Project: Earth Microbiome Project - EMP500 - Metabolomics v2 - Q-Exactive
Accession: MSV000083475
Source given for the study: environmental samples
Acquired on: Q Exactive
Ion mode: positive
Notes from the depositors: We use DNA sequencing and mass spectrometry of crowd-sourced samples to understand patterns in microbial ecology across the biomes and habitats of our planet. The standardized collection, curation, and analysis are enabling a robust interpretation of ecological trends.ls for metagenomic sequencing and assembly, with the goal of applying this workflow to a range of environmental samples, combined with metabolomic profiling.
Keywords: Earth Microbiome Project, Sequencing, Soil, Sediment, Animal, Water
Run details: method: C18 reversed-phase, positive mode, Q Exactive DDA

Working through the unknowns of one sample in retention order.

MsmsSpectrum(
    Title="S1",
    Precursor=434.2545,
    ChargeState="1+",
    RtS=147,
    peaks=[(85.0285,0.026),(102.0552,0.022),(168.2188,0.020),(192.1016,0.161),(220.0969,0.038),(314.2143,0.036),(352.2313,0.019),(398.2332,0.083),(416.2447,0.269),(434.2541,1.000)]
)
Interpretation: Mass differences fit H2O to 416.2447, 2 H2O to 398.2332. By mass alone: 102.0552 C4H8NO2+, 85.0285 C4H5O2+. Tentative formulas, best first: C19H41NNaO6S+ (score 0.18, explains 73%).

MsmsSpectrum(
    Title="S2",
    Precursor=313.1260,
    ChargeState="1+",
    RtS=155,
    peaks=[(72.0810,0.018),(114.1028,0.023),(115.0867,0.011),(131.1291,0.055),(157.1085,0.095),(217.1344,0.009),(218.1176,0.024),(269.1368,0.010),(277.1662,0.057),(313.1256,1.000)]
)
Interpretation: Mass differences fit CO2 to 269.1368. By mass alone: 157.1085 C6H13N4O+, 131.1291 C5H15N4+, 115.0867 C5H11N2O+, 114.1028 C5H12N3+, 72.0810 C4H10N+.

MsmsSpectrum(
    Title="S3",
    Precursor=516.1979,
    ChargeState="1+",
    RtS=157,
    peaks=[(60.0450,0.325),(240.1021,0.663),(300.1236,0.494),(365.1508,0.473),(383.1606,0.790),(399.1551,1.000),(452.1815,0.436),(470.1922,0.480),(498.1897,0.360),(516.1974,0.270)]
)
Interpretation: Tentative composition C25H30N3O9+.
Peaks: m/z 60.0450 C2H6NO+; m/z 240.1021 C15H14NO2+; m/z 300.1236 C17H18NO4+; m/z 365.1508 C21H21N2O4+; m/z 383.1606 C21H23N2O5+; m/z 399.1551 C21H23N2O6+; m/z 452.1815 C24H26N3O6+ loss of CH2O2 + H2O; m/z 470.1922 C24H28N3O7+ loss of CH2O2; m/z 516.1974 C25H30N3O9+ (precursor)

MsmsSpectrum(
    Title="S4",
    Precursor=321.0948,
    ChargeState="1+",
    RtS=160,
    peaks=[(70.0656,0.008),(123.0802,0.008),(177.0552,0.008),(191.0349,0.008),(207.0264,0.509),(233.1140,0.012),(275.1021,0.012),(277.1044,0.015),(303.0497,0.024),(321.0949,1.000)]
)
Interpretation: Tentative composition C14H18NaO7+.
Peaks: m/z 207.0264 C8H8NaO5+; m/z 321.0949 C14H18NaO7+ (precursor)

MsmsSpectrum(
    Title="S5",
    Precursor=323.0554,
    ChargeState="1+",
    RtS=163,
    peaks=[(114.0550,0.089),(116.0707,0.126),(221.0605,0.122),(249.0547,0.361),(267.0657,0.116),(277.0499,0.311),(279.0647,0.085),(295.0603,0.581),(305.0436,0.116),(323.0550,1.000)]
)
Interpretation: Ion C18H11O6+, likely [M+H]+ of C18H10O6; structure open.
Peaks: m/z 221.0605 C15H9O2+; m/z 249.0547 C16H9O3+ loss of C2H2O3; m/z 267.0657 C16H11O4+ loss of C2O2; m/z 277.0499 C17H9O4+ loss of CH2O2; m/z 279.0647 C17H11O4+ loss of CO2; m/z 295.0603 C17H11O5+ loss of CO; m/z 323.0550 C18H11O6+ (precursor)

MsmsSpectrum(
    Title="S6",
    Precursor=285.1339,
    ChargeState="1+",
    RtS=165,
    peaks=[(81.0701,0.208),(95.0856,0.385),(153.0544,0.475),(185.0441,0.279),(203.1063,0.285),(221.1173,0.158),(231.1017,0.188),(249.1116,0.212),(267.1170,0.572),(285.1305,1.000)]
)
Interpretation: Mass differences fit 3 H2O to 231.1017, CH2O2 + H2O to 221.1173. By mass alone: 153.0544 C8H9O3+, 95.0856 C7H11+, 81.0701 C6H9+.

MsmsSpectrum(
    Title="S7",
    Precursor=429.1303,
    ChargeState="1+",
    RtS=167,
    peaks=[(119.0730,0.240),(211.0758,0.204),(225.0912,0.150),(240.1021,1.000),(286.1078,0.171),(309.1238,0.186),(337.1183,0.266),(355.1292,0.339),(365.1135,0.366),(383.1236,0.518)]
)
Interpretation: Mass differences fit CH2O2 + H2O to 365.1135, C2H2O3 to 355.1292. Tentative formulas, best first: C21H21N2O8+ (score 0.64, explains 100%). Top candidate: [M+H]+ of C21H20N2O8. If C21H21N2O8+: fragment formulas: 383.1236 C20H19N2O6+, 365.1135 C20H17N2O5+, 355.1292 C19H19N2O5+, 337.1183 C19H17N2O4+, 309.1238 C18H17N2O3+, 286.1078 C16H16NO4+, 240.1021 C15H14NO2+, 225.0912 C15H13O2+, 211.0758 C14H11O2+.

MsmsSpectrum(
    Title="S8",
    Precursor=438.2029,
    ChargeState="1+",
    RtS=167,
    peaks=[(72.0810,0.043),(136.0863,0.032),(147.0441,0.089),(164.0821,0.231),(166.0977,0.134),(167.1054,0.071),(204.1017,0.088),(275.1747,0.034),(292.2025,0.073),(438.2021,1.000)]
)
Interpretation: Tentative composition C24H28N3O5+.
Peaks: m/z 72.0810 C4H10N+; m/z 136.0863 C7H10N3+; m/z 147.0441 C9H7O2+; m/z 164.0821 C8H10N3O+; m/z 166.0977 C8H12N3O+; m/z 167.1054 C8H13N3O+•; m/z 204.1017 C12H14NO2+; m/z 275.1747 C16H23N2O2+; m/z 438.2021 C24H28N3O5+ (precursor)

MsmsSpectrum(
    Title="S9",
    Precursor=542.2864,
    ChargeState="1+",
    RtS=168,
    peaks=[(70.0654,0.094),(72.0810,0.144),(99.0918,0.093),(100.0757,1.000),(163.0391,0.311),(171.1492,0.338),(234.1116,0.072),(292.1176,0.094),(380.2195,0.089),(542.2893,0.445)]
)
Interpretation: Ion C29H40N3O7+, likely [M+H]+ of C29H39N3O7; structure open.
Peaks: m/z 70.0654 C4H8N+; m/z 72.0810 C4H10N+; m/z 99.0918 C5H11N2+; m/z 100.0757 C5H10NO+; m/z 163.0391 C9H7O3+; m/z 171.1492 C9H19N2O+; m/z 234.1116 C13H16NO3+; m/z 292.1176 C15H18NO5+; m/z 542.2893 C29H40N3O7+ (precursor)

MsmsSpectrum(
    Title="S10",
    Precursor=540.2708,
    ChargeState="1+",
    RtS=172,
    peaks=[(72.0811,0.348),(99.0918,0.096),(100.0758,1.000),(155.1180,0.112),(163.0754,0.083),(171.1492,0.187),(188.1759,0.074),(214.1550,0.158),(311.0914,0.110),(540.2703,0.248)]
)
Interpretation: Ion C29H38N3O7+, likely [M+H]+ of C29H37N3O7; structure open.
Peaks: m/z 72.0811 C4H10N+; m/z 99.0918 C5H11N2+; m/z 100.0758 C5H10NO+; m/z 155.1180 C8H15N2O+; m/z 163.0754 C10H11O2+; m/z 171.1492 C9H19N2O+; m/z 188.1759 C9H22N3O+; m/z 214.1550 C10H20N3O2+; m/z 311.0914 C18H15O5+; m/z 540.2703 C29H38N3O7+ (precursor)

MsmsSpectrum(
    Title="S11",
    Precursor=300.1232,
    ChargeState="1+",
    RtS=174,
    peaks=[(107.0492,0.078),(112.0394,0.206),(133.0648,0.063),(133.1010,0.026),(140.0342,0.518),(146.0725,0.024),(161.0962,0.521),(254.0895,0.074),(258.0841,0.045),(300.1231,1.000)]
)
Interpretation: Ion C17H18NO4+, likely [M+H]+ of C17H17NO4; structure open.
Peaks: m/z 107.0492 C7H7O+; m/z 112.0394 C5H6NO2+; m/z 133.0648 C9H9O+; m/z 140.0342 C6H6NO3+; m/z 161.0962 C11H13O+; m/z 300.1231 C17H18NO4+ (precursor)

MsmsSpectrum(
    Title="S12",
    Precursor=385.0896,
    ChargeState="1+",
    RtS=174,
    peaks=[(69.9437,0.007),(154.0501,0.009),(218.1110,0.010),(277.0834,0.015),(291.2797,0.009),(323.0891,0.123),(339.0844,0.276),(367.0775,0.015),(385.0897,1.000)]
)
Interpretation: Ion C18H18NaO8+, likely [M+Na]+ of C18H18O8; structure open.
Peaks: m/z 277.0834 C16H14NaO3+; m/z 323.0891 C17H16NaO5+ loss of CH2O3; m/z 339.0844 C17H16NaO6+ loss of CH2O2; m/z 385.0897 C18H18NaO8+ (precursor)
Structure candidates for C18H18O8 [M+Na]+, most likely first: O=C(O)C(O)Cc1ccc(O)c(-c2cc(CC(O)C(=O)O)ccc2O)c1 (in silico): 0.16; not listed: 0.84

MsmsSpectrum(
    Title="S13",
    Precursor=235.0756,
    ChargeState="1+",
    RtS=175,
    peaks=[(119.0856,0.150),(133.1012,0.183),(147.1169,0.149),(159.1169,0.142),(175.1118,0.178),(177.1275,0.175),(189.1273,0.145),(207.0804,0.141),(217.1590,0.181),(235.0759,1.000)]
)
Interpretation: Tentative composition C16H11O2+. Possibly formed in the source.

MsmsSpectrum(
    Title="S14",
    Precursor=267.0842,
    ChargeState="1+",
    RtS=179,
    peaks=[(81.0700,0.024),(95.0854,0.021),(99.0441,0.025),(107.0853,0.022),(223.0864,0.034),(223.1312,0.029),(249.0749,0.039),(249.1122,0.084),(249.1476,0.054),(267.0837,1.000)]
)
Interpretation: By mass alone: 107.0853 C8H11+, 99.0441 C5H7O2+, 95.0854 C7H11+, 81.0700 C6H9+.

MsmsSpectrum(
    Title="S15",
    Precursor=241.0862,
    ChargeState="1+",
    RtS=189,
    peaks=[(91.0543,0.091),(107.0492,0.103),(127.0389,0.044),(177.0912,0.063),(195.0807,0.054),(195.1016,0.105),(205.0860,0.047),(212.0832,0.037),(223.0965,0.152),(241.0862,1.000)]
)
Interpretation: Tentative composition C15H13O3+.

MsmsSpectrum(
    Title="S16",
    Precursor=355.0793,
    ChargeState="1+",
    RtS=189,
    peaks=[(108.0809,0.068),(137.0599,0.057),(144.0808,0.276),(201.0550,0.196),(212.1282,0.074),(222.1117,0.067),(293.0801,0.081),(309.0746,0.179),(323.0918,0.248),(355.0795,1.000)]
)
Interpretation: Mass differences fit CH2O2 to 309.0746. By mass alone: 144.0808 C10H10N+, 137.0599 C8H9O2+, 108.0809 C7H10N+.

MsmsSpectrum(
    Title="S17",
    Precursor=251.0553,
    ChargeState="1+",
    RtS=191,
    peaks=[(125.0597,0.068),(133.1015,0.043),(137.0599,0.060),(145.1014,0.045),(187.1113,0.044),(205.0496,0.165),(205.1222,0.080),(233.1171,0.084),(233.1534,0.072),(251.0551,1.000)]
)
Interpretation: Tentative composition C12H11O6+.

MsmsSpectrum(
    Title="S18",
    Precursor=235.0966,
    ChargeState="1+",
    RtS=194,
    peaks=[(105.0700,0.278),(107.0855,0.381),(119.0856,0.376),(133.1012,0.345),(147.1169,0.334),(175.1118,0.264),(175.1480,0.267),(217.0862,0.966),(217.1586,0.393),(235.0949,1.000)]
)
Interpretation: Mass differences fit H2O to 217.0862. By mass alone: 147.1169 C11H15+, 119.0856 C9H11+, 107.0855 C8H11+, 105.0700 C8H9+.

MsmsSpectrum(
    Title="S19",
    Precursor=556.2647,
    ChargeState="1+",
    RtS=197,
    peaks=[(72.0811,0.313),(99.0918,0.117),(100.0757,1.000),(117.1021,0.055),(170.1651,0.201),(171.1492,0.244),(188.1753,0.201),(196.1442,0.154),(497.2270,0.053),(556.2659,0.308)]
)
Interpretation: By mass alone: 171.1492 C9H19N2O+, 170.1651 C9H20N3+, 117.1021 C5H13N2O+, 100.0757 C5H10NO+, 99.0918 C5H11N2+, 72.0811 C4H10N+. Tentative formulas, best first: C29H38N3O8+ (score 0.15, explains 95%).

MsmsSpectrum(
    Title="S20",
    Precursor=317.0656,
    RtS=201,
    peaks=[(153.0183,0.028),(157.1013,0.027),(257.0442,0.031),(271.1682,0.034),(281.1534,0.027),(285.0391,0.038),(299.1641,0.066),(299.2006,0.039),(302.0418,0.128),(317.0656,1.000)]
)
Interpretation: The ion is C16H13O7+.

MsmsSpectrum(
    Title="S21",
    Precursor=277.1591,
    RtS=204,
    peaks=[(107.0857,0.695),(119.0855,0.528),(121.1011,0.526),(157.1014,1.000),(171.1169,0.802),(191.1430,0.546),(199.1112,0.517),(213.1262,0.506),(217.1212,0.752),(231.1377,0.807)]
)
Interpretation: Mass differences fit C6H6 to 199.1112. By mass alone: 171.1169 C13H15+, 157.1014 C12H13+, 119.0855 C9H11+, 107.0857 C8H11+.

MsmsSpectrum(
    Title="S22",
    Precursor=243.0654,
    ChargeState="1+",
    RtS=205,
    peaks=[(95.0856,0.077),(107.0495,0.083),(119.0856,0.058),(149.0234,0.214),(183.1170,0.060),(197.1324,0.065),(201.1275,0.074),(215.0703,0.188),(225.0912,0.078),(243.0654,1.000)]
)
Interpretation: The ion is C14H11O4+.

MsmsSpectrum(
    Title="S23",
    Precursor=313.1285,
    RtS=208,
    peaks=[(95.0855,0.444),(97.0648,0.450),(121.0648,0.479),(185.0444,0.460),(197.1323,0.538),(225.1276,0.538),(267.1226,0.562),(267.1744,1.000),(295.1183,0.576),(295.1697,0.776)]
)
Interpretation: Tentative composition C15H21O7+.
Peaks: m/z 95.0855 C7H11+; m/z 97.0648 C6H9O+; m/z 121.0648 C8H9O+; m/z 185.0444 C8H9O5+; m/z 267.1226 C14H19O5+ loss of CH2O2; m/z 295.1183 C15H19O6+ loss of H2O
Structure candidates for C15H20O7 [M+H]+, most likely first: Neomajucin, CC1CCC2(O)C13CC(OC(=O)C3O)C1(O)C(=O)OCC12C: 0.38; Deoxyanisatin, CC1CC(O)C2(O)C13CC(=O)OC(C3)C(C)(O)C21COC1=O: 0.04; CC1CCC2(O)C13CC(OC(=O)C3O)C(C)(O)C21COC1=O: 0.03; not listed: 0.55

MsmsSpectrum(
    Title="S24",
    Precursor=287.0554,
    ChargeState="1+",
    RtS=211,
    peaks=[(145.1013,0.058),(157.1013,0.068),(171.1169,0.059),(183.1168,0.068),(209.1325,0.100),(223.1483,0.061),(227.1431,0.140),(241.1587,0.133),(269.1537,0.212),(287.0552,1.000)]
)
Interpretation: Not annotated.

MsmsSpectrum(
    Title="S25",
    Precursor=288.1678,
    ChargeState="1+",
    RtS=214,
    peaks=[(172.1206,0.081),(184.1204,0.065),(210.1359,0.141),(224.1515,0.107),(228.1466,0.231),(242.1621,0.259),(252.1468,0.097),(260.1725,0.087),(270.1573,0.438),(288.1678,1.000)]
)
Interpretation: Mass differences fit H2O to 270.1573, CH2O2 to 242.1621, C2H4O2 to 228.1466, CH2O2 + H2O to 224.1515.

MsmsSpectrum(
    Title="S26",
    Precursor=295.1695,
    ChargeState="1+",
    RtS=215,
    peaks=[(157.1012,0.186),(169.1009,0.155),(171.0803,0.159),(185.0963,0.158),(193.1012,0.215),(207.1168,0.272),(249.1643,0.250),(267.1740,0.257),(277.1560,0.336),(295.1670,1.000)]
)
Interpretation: Mass differences fit CO to 267.1740, CH2O2 to 249.1643. By mass alone: 169.1009 C13H13+, 157.1012 C12H13+.

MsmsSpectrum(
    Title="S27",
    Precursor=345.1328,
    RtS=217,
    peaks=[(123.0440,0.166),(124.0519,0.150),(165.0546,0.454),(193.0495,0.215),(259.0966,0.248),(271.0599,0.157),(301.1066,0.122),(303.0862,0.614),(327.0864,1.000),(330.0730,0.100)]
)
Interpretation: Likely calcium adduct ion: CaC13H25N2O6+.

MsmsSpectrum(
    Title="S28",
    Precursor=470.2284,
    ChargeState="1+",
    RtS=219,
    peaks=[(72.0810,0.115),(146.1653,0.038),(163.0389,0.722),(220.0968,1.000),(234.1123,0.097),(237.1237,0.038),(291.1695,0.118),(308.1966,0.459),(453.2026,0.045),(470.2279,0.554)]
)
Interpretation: [M+H]+ of C25H31N3O6; a weak lead is NCCCN(CCCCNC(=O)C=Cc1ccc(O)c(O)c1)C(=O)C=Cc1ccc(O)c(O)c1 or something close to it.
Peaks: m/z 72.0810 C4H10N+; m/z 163.0389 C9H7O3+; m/z 220.0968 C12H14NO3+; m/z 234.1123 C13H16NO3+; m/z 291.1695 C16H23N2O3+; m/z 308.1966 C16H26N3O3+; m/z 453.2026 C25H29N2O6+ loss of NH3; m/z 470.2279 C25H32N3O6+ (precursor)
Structure candidates for C25H31N3O6 [M+H]+, most likely first: Di-caffeoyl-spermidine, O=C(C=Cc1ccc(O)c(O)c1)NCCCCNCCCNC(=O)C=Cc1ccc(O)c(O)c1: 0.30; NCCCCN(CCCNC(=O)C=Cc1ccc(O)c(O)c1)C(=O)C=Cc1ccc(O)c(O)c1: 0.11; NCCCN(CCCCNC(=O)C=Cc1ccc(O)c(O)c1)C(=O)C=Cc1ccc(O)c(O)c1: 0.06; not listed: 0.53

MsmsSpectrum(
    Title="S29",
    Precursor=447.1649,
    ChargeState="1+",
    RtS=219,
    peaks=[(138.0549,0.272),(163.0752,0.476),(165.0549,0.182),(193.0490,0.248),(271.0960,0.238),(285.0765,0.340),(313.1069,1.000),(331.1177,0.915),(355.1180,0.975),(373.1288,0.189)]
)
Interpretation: Tentative composition C23H27O9+.
Peaks: m/z 163.0752 C10H11O2+; m/z 165.0549 C9H9O3+; m/z 193.0490 C10H9O4+; m/z 271.0960 C16H15O4+; m/z 285.0765 C16H13O5+; m/z 313.1069 C18H17O5+; m/z 331.1177 C18H19O6+; m/z 355.1180 C20H19O6+ loss of C3H8O3; m/z 373.1288 C20H21O7+ loss of C3H6O2

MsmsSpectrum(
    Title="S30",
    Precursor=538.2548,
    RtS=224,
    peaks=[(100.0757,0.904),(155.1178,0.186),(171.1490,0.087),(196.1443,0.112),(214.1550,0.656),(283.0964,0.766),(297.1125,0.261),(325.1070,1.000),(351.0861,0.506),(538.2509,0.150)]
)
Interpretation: By mass alone: 171.1490 C9H19N2O+, 155.1178 C8H15N2O+, 100.0757 C5H10NO+. Tentative formulas, best first: C29H36N3O7+ (score 0.41, explains 91%).
